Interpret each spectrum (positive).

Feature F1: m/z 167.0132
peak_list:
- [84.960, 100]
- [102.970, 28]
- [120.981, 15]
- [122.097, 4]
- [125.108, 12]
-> Likely calcium adduct ion: CaC5H7N2O2+. Estimated probability 0.83. Elutes at 11.5 min. Collision energy 30.

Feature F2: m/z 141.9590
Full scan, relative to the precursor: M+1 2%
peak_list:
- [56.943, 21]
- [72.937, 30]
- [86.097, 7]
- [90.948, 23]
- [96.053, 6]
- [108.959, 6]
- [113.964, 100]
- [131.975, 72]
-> Likely inorganic or metal-containing ion. Estimated probability 0.80. Elutes at 11.5 min. Collision energy 30.

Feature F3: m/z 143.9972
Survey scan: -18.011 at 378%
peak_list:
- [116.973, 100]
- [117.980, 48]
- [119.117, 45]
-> Likely inorganic or metal-containing ion. A better scan would help confirm this. Estimated probability 0.78. Elutes at 11.5 min. Collision energy 30.

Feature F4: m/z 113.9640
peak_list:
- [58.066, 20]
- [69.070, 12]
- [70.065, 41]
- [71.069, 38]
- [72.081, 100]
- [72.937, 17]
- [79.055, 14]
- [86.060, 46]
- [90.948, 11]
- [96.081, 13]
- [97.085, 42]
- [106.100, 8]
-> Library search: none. No confident formula. The spectrum may be mixed. Elutes at 11.5 min. Collision energy 30.

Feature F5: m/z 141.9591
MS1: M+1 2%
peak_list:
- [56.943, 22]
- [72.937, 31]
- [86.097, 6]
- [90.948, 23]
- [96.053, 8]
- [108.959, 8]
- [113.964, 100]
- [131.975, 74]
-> Likely inorganic or metal-containing ion. Estimated probability 0.80. Elutes at 11.6 min. Collision energy 30.

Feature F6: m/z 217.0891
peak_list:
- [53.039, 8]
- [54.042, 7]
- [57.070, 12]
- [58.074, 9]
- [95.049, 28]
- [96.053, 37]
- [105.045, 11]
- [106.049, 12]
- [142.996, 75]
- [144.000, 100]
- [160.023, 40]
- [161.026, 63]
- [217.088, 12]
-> Likely magnesium adduct ion: MgC4H16N3O4Na+. Estimated probability 0.55. Elutes at 11.5 min. Collision energy 30.

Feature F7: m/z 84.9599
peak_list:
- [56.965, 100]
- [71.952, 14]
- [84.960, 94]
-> Likely inorganic or metal-containing ion. A better scan would help confirm this. Estimated probability 0.78. Elutes at 11.5 min. Collision energy 30.

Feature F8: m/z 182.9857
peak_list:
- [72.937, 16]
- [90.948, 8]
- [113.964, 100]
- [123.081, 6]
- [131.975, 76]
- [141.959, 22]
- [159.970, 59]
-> Likely inorganic or metal-containing ion. Estimated probability 0.80. Elutes at 11.5 min. Collision energy 30.

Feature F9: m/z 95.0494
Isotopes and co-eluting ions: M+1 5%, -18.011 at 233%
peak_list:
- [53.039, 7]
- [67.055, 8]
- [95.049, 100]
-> Assigned ions: 67.055 C5H7+, 53.039 C4H5+. C6H7O+; most likely C6H6O as [M+H]+. No structure assigned. Estimated probability 0.86. Elutes at 11.5 min. Collision energy 30.
Structure candidates for C6H6O [M+H]+, most likely first: 0.41 Phenol, Oc1ccccc1 | 0.04 bicyclo[2.2.0]hex-5-en-2-one, O=C1CC2C=CC12 | 0.55 none of these

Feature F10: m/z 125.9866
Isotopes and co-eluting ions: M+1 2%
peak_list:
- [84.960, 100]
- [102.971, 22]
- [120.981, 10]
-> Likely calcium adduct ion: CaC3H4NO2+. Estimated probability 0.65. Elutes at 11.5 min. Collision energy 30.

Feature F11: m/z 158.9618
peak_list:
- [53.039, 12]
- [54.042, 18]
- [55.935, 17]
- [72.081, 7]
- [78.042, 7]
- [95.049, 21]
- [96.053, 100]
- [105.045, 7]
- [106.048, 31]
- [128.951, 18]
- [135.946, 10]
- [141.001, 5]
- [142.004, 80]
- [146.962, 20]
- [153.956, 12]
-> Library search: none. No confident formula. The spectrum may be mixed. Elutes at 11.5 min. Collision energy 30.

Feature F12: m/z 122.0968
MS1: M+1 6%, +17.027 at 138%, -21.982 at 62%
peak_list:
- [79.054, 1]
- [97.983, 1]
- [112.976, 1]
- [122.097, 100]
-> The ion is C8H12N+. Elutes at 11.5 min. Collision energy 30.

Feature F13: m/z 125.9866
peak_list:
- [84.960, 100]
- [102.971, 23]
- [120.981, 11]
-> Likely calcium adduct ion: CaC3H4NO2+. Estimated probability 0.65. Elutes at 11.6 min. Collision energy 30.

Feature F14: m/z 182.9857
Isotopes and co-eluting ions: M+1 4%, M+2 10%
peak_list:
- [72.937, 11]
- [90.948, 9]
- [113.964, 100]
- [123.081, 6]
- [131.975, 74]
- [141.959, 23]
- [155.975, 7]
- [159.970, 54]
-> Likely inorganic or metal-containing ion. Estimated probability 0.80. Elutes at 11.6 min. Collision energy 30.

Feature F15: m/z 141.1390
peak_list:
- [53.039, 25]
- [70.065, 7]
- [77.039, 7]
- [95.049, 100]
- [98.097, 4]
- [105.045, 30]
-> Fragments: 98.097 C6H12N+, 77.039 C6H5+, 70.065 C4H8N+, 53.039 C4H5+. C8H17N2+; most likely C8H16N2 as [M+H]+. No structure assigned. Some main peaks are unassigned, so the spectrum may be mixed. The spectrum may be mixed. Elutes at 11.5 min. Collision energy 30.

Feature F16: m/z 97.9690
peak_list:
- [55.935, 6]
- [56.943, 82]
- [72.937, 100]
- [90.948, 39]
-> Likely inorganic or metal-containing ion. Estimated probability 0.80. Elutes at 11.5 min. Collision energy 30.

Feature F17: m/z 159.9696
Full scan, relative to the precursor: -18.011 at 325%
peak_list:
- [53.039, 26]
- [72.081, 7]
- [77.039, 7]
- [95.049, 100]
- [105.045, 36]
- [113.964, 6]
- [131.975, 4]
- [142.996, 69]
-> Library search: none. No confident formula. Elutes at 11.5 min. Collision energy 30.

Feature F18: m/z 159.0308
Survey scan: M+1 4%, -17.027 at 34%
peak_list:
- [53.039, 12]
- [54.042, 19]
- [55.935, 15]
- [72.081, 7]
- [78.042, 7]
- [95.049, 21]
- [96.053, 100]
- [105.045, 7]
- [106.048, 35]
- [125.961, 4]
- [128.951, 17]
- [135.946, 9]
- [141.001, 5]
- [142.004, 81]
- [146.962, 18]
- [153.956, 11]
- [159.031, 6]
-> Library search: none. No confident formula. Mass differences fit NH3 to 142.004. Fragments with one fitting formula: 95.049 C6H7O+, 53.039 C4H5+. Elutes at 11.5 min. Collision energy 30.

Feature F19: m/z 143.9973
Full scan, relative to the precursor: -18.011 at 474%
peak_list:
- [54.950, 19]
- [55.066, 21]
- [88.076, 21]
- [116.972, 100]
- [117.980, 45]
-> Likely inorganic or metal-containing ion. Estimated probability 0.65. Elutes at 11.5 min. Collision energy 30.

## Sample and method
Mass spectrometer: Thermo Q Exactive Plus Orbitrap
Run type: pooled QC
Method: HILIC, positive mode
Sample: material: Jejunum
Project: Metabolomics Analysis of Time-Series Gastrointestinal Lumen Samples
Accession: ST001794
